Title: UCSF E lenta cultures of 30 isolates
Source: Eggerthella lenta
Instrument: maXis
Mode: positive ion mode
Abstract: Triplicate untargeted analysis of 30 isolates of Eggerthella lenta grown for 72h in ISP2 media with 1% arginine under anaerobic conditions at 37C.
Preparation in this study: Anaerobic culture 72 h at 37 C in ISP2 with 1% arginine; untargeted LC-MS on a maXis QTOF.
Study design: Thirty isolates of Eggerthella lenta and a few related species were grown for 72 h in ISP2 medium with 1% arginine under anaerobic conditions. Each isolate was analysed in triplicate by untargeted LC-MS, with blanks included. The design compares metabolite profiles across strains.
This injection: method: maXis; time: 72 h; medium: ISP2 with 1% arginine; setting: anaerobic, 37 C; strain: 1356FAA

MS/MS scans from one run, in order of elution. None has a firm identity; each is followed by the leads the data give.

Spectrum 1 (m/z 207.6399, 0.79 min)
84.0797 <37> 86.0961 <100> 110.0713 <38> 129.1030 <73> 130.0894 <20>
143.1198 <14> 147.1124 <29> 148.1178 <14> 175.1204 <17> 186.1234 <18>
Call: No formula scored well. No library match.

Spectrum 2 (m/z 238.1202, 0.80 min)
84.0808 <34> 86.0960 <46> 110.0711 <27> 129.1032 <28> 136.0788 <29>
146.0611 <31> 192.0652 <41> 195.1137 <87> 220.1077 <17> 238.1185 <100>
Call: Best ion formula, uncertain: C11H16N3O3+. This scan alone may not settle the call.
Peaks:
- 84.0808 C5H10N+
- 86.0960 C5H12N+
- 110.0711 C5H8N3+
- 129.1032 C6H13N2O+
- 146.0611 C9H8NO+
- 192.0652 C10H10NO3+
- 195.1137 C10H15N2O2+
- 220.1077 C11H14N3O2+
- 238.1185 precursor

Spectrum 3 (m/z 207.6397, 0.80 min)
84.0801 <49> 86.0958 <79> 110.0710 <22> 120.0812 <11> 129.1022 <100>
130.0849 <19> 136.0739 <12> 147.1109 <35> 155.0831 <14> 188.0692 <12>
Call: No formula scored well. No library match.

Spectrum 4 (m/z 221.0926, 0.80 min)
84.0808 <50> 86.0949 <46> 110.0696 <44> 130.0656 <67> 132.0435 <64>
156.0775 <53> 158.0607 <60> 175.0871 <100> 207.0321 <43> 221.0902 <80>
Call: Neutral losses: CH2O2 to 175.0871. Low-mass fragments fit 130.0656 C9H8N+, 84.0808 C5H10N+. No formula scored well. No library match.

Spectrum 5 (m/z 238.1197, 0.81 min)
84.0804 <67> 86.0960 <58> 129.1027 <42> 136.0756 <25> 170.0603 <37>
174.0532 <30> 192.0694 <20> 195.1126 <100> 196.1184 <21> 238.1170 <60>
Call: Tentative formulas, best first: C11H16N3O3+ 0.65. If right, neutral C11H15N3O3, [M+H]+. Under C11H16N3O3+: assigned ions: 195.1126 C10H15N2O2+, 136.0756 C8H10NO+, 129.1027 C6H13N2O+, 86.0960 C5H12N+, 84.0804 C5H10N+. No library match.

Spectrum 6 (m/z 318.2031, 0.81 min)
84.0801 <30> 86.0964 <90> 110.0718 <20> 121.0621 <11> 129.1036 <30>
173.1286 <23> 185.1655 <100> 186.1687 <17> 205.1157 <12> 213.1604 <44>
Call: Likely formula C14H27N3O5 ([M+H]+, ion C14H28N3O5+).
Peaks:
- 84.0801 C5H10N+
- 86.0964 C5H12N+
- 110.0718 C5H8N3+
- 173.1286 C8H17N2O2+
- 185.1655 C10H21N2O+
- 213.1604 C11H21N2O2+
Ranked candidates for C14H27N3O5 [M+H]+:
- Ile-Val-Ser, CCC(C)C(N)C(=O)NC(C(=O)NC(CO)C(=O)O)C(C)C, p=14%
- Leu-Val-Ser, CC(C)CC(N)C(=O)NC(C(=O)NC(CO)C(=O)O)C(C)C, p=9%
- Val-Leu-Ser, CC(C)CC(NC(=O)C(N)C(C)C)C(=O)NC(CO)C(=O)O, p=8%
- Val-Ile-Ser, CCC(C)C(NC(=O)C(N)C(C)C)C(=O)NC(CO)C(=O)O, p=7%
- Ile-Ser-Val, CCC(C)C(N)C(=O)NC(CO)C(=O)NC(C(=O)O)C(C)C, p=6%
- not listed, p=56%

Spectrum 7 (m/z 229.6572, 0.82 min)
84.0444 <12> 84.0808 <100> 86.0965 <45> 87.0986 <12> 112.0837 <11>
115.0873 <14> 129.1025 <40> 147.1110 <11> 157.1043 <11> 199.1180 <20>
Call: No formula scored well. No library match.

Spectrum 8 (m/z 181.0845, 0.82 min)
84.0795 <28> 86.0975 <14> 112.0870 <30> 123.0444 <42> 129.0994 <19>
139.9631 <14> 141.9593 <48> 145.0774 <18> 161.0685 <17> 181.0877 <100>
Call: No formula scored well. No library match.

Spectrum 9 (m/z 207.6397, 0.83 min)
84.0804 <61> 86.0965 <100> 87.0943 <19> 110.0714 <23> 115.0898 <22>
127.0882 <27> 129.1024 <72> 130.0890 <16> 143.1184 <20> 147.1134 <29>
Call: No formula scored well. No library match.

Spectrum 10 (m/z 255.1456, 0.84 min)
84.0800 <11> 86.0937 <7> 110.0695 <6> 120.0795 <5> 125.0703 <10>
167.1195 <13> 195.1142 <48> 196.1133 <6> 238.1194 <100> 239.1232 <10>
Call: Neutral losses: NH3 to 238.1194. Tentative formulas, best first: C11H19N4O3+ 0.95. If right, neutral C11H18N4O3, [M+H]+. Under C11H19N4O3+: fragments: 238.1194 C11H16N3O3+, 195.1142 C10H15N2O2+, 125.0703 C6H9N2O+, 84.0800 C5H10N+. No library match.

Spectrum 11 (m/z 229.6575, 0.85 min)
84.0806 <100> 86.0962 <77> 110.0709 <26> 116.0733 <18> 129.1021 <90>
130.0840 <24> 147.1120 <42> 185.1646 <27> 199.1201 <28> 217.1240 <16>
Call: No formula scored well. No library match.

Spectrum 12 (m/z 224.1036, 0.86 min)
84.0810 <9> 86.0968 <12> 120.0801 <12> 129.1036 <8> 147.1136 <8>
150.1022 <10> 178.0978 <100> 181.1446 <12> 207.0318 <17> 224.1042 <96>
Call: Likely formula C10H13N3O3 ([M+H]+, ion C10H14N3O3+).
Peaks:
- 84.0810 C5H10N+
- 120.0801 C8H10N+
- 150.1022 C8H12N3+
- 178.0978 C9H12N3O+
- 224.1042 precursor
Ranked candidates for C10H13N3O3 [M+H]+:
- 2-(but-2-enoylamino)-3-(1H-imidazol-5-yl)propanoic acid, CC=CC(=O)NC(Cc1cnc[nH]1)C(=O)O (in silico), p=15%
- C=C(C)C(=O)NC(Cc1cnc[nH]1)C(=O)O, p=4%
- not listed, p=81%

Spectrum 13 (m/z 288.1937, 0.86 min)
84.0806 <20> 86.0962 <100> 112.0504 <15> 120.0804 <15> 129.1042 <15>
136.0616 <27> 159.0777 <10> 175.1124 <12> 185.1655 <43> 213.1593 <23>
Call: Likely formula C13H25N3O4 ([M+H]+, ion C13H26N3O4+).
Peaks:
- 84.0806 C5H10N+
- 86.0962 C5H12N+
- 112.0504 C4H6N3O+
- 120.0804 C8H10N+
- 136.0616 C4H10NO4+
- 159.0777 C6H11N2O3+
- 175.1124 C12H15O+
- 185.1655 C10H21N2O+
- 213.1593 C11H21N2O2+

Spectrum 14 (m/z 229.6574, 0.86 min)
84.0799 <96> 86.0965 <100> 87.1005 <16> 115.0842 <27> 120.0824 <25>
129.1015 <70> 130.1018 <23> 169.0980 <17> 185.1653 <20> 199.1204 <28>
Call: No formula scored well. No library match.

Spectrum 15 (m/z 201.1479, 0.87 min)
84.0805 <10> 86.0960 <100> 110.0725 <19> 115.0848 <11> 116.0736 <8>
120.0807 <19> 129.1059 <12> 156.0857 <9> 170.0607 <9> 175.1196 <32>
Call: No formula scored well. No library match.

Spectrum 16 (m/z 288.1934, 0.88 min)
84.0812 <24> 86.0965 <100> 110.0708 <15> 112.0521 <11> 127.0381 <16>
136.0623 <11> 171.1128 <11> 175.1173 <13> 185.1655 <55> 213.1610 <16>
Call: Best ion formula, uncertain: C13H26N3O4+.
Peaks:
- 84.0812 C5H10N+
- 86.0965 C5H12N+
- 110.0708 C5H8N3+
- 127.0381 C4H5N3O2+•
- 171.1128 C8H15N2O2+
- 185.1655 C10H21N2O+
- 213.1610 C11H21N2O2+

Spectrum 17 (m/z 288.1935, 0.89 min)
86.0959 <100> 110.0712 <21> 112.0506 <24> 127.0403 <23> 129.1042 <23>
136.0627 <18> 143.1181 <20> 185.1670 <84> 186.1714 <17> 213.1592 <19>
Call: Likely formula C13H25N3O4 ([M+H]+, ion C13H26N3O4+).
Peaks:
- 86.0959 C5H12N+
- 110.0712 C5H8N3+
- 112.0506 C4H6N3O+
- 136.0627 C7H8N2O+•
- 143.1181 C7H15N2O+
- 213.1592 C11H21N2O2+

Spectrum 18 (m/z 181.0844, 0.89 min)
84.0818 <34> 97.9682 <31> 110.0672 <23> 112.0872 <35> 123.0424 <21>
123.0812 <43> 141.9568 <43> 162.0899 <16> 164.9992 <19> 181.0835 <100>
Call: No formula scored well. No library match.

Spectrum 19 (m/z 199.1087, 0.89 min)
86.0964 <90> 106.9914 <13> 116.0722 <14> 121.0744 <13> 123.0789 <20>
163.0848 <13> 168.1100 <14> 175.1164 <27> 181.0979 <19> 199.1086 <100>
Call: Best ion formula, uncertain: C9H15N2O3+.

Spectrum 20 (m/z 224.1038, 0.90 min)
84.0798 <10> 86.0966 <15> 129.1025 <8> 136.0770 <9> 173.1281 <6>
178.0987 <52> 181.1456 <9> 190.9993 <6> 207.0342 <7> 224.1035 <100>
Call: Likely formula C10H13N3O3 ([M+H]+, ion C10H14N3O3+).

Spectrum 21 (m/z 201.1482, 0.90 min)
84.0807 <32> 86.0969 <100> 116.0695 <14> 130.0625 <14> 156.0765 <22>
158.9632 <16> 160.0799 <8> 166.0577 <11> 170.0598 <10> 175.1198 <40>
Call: No formula scored well. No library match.

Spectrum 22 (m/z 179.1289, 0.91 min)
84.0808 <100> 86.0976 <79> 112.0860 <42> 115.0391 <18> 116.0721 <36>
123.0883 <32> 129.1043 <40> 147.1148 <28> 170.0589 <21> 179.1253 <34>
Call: Low-mass fragments fit 86.0976 C5H12N+, 84.0808 C5H10N+. No formula scored well. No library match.

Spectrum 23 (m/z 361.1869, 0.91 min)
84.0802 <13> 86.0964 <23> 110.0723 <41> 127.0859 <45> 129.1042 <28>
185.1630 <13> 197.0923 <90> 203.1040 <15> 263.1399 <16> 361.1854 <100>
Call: Low-mass fragments fit 86.0964 C5H12N+, 84.0802 C5H10N+. No formula scored well. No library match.

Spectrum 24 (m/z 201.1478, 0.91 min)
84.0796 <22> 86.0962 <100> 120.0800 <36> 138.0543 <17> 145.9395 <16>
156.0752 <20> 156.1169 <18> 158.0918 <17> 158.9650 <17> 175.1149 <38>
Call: No formula scored well. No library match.

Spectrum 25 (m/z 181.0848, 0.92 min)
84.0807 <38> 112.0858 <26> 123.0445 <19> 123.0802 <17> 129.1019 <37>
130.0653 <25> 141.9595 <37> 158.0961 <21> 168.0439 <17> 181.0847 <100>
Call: Low-mass fragments fit 158.0961 C11H12N+, 130.0653 C9H8N+. No formula scored well. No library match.

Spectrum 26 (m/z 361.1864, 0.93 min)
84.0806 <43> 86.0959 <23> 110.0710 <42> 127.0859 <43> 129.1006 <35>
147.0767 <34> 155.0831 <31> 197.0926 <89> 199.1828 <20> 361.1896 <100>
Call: Low-mass fragments fit 147.0767 C5H11N2O3+, 110.0710 C5H8N3+, 86.0959 C5H12N+, 84.0806 C5H10N+. No formula scored well. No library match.

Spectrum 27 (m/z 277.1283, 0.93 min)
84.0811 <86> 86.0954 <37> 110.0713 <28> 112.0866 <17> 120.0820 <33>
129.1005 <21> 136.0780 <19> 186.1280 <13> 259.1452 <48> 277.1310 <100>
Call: Low-mass fragments fit 120.0820 C8H10N+, 112.0866 C5H10N3+, 84.0811 C5H10N+. No formula scored well. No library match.

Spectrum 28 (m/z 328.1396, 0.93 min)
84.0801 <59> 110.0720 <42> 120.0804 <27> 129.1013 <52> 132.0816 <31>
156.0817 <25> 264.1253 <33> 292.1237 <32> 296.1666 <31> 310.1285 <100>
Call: Ion formula C15H22NO7+; adduct and structure open. This scan alone may not settle the call.

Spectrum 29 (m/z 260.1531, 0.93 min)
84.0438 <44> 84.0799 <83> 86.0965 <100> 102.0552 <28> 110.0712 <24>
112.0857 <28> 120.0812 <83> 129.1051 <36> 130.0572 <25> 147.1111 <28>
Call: Low-mass fragments fit 110.0712 C5H8N3+, 86.0965 C5H12N+, 84.0799 C5H10N+, 84.0438 C4H6NO+. No formula scored well. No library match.

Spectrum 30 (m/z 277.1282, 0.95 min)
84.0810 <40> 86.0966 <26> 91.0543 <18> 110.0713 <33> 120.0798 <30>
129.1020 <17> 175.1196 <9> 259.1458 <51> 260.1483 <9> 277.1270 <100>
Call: Best ion formula, uncertain: C11H18N4NaO3+. Another ion of the same compound would help confirm this.
Peaks:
- 84.0810 C5H10N+
- 86.0966 C5H12N+
- 91.0543 C7H7+
- 110.0713 C5H8N3+
- 129.1020 C6H13N2O+
- 175.1196 C6H15N4O2+
- 277.1270 precursor

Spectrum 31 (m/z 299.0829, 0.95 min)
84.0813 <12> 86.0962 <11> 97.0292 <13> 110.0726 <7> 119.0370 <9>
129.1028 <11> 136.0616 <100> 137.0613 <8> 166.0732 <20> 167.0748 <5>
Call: Low-mass fragments fit 129.1028 C6H13N2O+, 97.0292 C5H5O2+, 86.0962 C5H12N+, 84.0813 C5H10N+. No formula scored well. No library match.

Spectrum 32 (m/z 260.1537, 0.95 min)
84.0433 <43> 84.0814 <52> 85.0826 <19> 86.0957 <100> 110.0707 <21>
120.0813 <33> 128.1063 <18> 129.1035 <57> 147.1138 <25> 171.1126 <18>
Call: Low-mass fragments fit 129.1035 C6H13N2O+, 110.0707 C5H8N3+, 84.0814 C5H10N+. No formula scored well. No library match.

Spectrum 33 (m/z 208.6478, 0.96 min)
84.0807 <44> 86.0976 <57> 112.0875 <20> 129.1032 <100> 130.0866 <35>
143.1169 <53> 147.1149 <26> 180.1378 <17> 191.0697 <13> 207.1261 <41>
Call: No formula scored well. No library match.

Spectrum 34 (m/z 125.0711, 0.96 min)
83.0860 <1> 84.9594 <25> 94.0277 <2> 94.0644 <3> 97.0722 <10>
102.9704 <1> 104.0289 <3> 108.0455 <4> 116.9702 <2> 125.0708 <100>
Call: Ion formula C6H9N2O+; adduct and structure open. This scan alone may not settle the call.
